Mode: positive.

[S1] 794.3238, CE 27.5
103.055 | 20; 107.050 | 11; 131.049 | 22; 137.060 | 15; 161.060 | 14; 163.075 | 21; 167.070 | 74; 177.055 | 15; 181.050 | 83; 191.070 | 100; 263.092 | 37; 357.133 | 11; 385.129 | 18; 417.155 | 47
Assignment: Tentatively COc1cc(C(O)C(CO)Oc2c(OC)cc(C3OC(c4cc(OC)c(O)c(OC)c4)C4COCC34)cc2OC)ccc1OC1OC(CO)C(O)C(O)C1O or a related isomer (C38H48O17, [M+NH4]+). Likely class: Lignan glycosides. Estimated probability 0.51.

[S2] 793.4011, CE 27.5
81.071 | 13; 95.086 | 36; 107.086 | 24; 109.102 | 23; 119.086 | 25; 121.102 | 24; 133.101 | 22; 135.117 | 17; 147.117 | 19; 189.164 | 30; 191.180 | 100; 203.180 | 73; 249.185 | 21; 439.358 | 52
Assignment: Ion C41H61O15+, likely [M+H]+ of C41H60O15; structure open. Estimated probability 0.76.

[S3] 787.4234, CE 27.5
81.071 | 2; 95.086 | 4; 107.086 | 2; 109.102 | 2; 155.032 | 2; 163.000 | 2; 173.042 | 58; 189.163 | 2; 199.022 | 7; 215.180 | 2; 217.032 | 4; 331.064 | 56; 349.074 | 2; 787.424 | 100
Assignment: Likely Momordin Ic, CC1(C)CCC2(C(=O)O)CCC3(C)C(=CCC4C5(C)CCC(OC6OC(C(=O)O)C(O)C(OC7OCC(O)C(O)C7O)C6O)C(C)(C)C5CCC43C)C2C1 or a close isomer (C41H64O13, [M+Na]+). Likely class: Prenol lipids. Estimated probability 0.89.
Ranked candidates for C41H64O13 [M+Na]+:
  49% Momordin Ic, CC1(C)CCC2(C(=O)O)CCC3(C)C(=CCC4C5(C)CCC(OC6OC(C(=O)O)C(O)C(OC7OCC(O)C(O)C7O)C6O)C(C)(C)C5CCC43C)C2C1
  26% Narcissiflorine, CC1(C)CCC2(C(=O)O)CCC3(C)C(=CCC4C5(C)CCC(OC6OC(C(=O)O)C(OC7OC(CO)C(O)C7O)C(O)C6O)C(C)(C)C5CCC43C)C2C1
  25% something else

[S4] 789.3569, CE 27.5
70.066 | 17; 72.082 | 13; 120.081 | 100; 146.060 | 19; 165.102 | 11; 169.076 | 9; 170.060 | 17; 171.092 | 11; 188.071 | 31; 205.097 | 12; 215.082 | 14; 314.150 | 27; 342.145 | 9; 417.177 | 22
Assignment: Low-mass fragments fit 171.092 C11H11N2+, 165.102 C9H13N2O+, 120.081 C8H10N+. Often a marker: 120.081 (phenylalanine immonium); isomers are possible.

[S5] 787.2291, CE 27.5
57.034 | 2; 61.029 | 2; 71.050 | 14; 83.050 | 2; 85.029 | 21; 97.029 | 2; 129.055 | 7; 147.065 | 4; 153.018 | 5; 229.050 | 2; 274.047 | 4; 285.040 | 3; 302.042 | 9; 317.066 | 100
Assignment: Tentatively COc1cc(-c2oc3cc(OC4OC(COC5OC(C)C(O)C(O)C5O)C(O)C(O)C4O)cc(O)c3c(=O)c2OC2OC(CO)C(O)C(O)C2O)ccc1O or a related isomer (C34H42O21, [M+H]+). Estimated probability 0.52.
Ranked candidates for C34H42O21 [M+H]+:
  12% COc1cc(-c2oc3cc(OC4OC(CO)C(O)C(O)C4O)cc(O)c3c(=O)c2OC2OC(COC3OC(C)C(O)C(O)C3O)C(O)C(O)C2O)ccc1O
  6% COc1cc(-c2oc3cc(OC4OC(CO)C(O)C(O)C4O)cc(O)c3c(=O)c2OC2OC(CO)C(O)C(O)C2OC2OC(C)C(O)C(O)C2O)ccc1O
  5% COc1cc(-c2oc3cc(OC4OC(COC5OC(C)C(O)C(O)C5O)C(O)C(O)C4O)cc(O)c3c(=O)c2OC2OC(CO)C(O)C(O)C2O)ccc1O
  5% COc1ccc(-c2oc3cc(OC4OC(CO)C(O)C(O)C4O)cc(O)c3c(=O)c2OC2OC(COC3OC(C)C(O)C(O)C3O)C(O)C(O)C2O)cc1O
  72% something else

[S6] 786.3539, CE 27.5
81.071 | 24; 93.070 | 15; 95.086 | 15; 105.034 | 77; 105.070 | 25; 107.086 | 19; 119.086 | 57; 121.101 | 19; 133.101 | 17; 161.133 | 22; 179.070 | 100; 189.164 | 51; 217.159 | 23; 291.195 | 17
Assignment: Ion formula probably C37H56NO17+. Estimated probability 0.53.

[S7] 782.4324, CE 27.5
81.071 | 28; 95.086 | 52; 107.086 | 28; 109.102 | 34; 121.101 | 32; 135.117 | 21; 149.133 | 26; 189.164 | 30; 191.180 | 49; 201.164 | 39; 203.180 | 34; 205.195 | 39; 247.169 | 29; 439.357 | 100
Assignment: Ion C40H64NO14+, likely [M+NH4]+ of C40H60O14; structure open. Estimated probability 0.86.
Ranked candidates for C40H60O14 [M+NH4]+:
  14% Spinacoside D, CC1(C)CCC2(C(=O)O)CCC3(C)C(=CCC4C5(C)CCC(OC6OC(C(=O)O)C(O)C(OC(OCC(=O)O)C(=O)O)C6O)C(C)(C)C5CCC43C)C2C1
  7% CC1(C)CCC2(C(=O)OC3OC(C(=O)O)C(O)C(O)C3O)CCC3(C)C(=CCC4C5(C)CCC(OC(OCC(=O)O)C(=O)O)C(C)(C)C5CCC43C)C2C1 (in silico)
  79% something else

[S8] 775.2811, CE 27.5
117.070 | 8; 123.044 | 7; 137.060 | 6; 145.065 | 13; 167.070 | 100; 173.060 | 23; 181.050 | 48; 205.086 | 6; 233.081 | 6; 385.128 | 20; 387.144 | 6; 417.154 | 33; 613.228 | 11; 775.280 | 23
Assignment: Precursor loses C6H10O5 to 613.228. Ion C38H47O17+, likely [M+H]+ of C38H46O17; structure open. Likely class: Lignan glycosides. Estimated probability 0.81.

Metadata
Source given for the study: Bassia scoparia
MS platform: Q Exactive
Study: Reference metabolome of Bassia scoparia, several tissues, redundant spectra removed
